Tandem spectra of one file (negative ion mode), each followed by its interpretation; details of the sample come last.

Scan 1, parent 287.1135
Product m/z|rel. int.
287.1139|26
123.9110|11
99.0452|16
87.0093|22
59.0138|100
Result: Best ion formula, uncertain: C13H19O7-. The spectrum may be mixed. It comes off at 2.9 min. CE 30.
Fragment ions: 287.1139 C13H19O7- (precursor); 99.0452 C5H7O2-; 87.0093 C3H3O3-; 59.0138 C2H3O2-

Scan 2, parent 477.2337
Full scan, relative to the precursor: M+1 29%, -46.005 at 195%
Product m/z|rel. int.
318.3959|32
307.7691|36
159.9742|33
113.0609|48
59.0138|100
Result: Best ion formula, uncertain: C22H37O11-. This scan alone may not settle the call. It comes off at 2.9 min. CE 30.
Fragment ions: 113.0609 C6H9O2-; 59.0138 C2H3O2-

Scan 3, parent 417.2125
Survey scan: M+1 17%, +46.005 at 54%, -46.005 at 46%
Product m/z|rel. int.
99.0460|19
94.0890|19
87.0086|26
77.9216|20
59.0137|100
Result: Best ion formula, uncertain: C20H33O9-. It comes off at 2.9 min. CE 30.
Fragment ions: 99.0460 C5H7O2-; 87.0086 C3H3O3-; 59.0137 C2H3O2-

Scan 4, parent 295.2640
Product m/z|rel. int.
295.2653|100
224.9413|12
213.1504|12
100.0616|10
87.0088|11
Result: Composition C19H35O2-; not identified further. This scan alone may not settle the call. The spectrum may be mixed. It comes off at 2.9 min. CE 30.

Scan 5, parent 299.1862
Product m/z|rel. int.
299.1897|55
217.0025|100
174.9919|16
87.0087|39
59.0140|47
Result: Best ion formula, uncertain: C16H27O5-. This scan alone may not settle the call. The spectrum may be mixed. It comes off at 2.9 min. CE 30.

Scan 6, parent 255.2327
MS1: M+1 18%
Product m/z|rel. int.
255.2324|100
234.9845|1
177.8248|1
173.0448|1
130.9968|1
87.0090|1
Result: Best ion formula, uncertain: C16H31O2-. This scan alone may not settle the call. It comes off at 2.9 min. CE 30.

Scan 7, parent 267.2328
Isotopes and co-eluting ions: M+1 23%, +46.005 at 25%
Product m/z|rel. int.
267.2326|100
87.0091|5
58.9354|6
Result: Best ion formula, uncertain: C17H31O2-. This scan alone may not settle the call. It comes off at 2.9 min. CE 30.

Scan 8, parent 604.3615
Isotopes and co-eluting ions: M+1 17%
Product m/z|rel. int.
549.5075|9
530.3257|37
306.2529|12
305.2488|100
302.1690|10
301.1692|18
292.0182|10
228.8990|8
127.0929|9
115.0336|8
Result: Ion C30H55NO9P-, likely [M+CH3COO]- of C28H52NO7P; structure open. It comes off at 2.9 min. CE 30.
Fragment ions: 530.3257 C27H49NO7P- loss of C3H6O2; 305.2488 C20H33O2-; 301.1692 C18H23NO3-•

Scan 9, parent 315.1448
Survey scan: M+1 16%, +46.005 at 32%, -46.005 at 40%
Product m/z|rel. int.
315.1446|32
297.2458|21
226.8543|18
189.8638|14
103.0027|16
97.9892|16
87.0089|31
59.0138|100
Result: Composition C15H23O7-; not identified further. This scan alone may not settle the call. It comes off at 2.9 min. CE 30.
Fragment ions: 315.1446 C15H23O7- (precursor); 103.0027 C3H3O4-; 87.0089 C3H3O3-; 59.0138 C2H3O2-

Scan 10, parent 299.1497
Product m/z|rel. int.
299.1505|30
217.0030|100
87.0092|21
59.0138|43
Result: Best ion formula, uncertain: C15H23O6-. Another ion of the same compound would help confirm this. The spectrum may be mixed. It comes off at 2.9 min. CE 30.

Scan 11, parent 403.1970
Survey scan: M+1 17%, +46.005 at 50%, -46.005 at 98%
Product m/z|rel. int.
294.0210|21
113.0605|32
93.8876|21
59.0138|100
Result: Best ion formula, uncertain: C19H31O9-. It comes off at 2.9 min. CE 30.
Fragment ions: 113.0605 C6H9O2-; 59.0138 C2H3O2-

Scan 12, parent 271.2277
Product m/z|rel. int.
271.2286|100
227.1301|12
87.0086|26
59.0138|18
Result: Best ion formula, uncertain: C16H31O3-. The spectrum may be mixed. It comes off at 2.9 min. CE 30.
Fragment ions: 271.2286 C16H31O3- (precursor); 87.0086 C3H3O3-; 59.0138 C2H3O2-

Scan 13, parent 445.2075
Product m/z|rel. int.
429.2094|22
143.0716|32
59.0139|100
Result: Best ion formula, uncertain: C21H33O10-. The spectrum may be mixed. It comes off at 2.9 min. CE 30.
Fragment ions: 143.0716 C7H11O3-; 59.0139 C2H3O2-

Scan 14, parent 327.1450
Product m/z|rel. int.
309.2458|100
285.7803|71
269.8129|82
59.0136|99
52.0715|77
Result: Composition C16H23O7-; not identified further. This scan alone may not settle the call. The spectrum may be mixed. It comes off at 2.9 min. CE 30.

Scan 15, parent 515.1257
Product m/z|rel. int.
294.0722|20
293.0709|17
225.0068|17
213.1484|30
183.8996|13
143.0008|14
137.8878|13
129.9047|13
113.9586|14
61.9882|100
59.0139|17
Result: Formula candidates: C19H23N4O13- (score 0.41, explains 64%). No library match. The spectrum may be mixed. It comes off at 2.9 min. CE 30.

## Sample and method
Sample origin: Caenorhabditis elegans
Acquired on: Thermo Orbitrap ID-X Tribrid
Study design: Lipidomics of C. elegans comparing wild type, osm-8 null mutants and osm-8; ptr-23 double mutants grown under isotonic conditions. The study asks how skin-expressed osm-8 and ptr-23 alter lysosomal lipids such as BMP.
Time: day 1 adult
Genotype: osm-8(dr170) mutant
Medium: NGM plates with OP50, 51 mM NaCl
Method: negative mode lipidomics, C18
Material: whole worms (day 1 adults)
Title: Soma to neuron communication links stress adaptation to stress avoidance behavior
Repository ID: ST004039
